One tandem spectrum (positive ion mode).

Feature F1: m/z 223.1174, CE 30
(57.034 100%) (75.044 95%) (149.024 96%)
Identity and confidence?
Ion C9H19O6+, likely [M+H]+ of C9H18O6; structure open.
Fragment ions: 57.034 = C3H5O+; 75.044 = C3H7O2+
Candidates for C9H18O6 [M+H]+, with the chance of each: 2-(hydroxymethyl)-6-propan-2-yloxyoxane-3,4,5-triol, CC(C)OC1OC(CO)C(O)C(O)C1O 0.08; 2-[(1S)-1,2,2-trimethoxyethyl]oxolane-3,4-diol, COC(OC)C(OC)C1OCC(O)C1O 0.04; something else 0.88
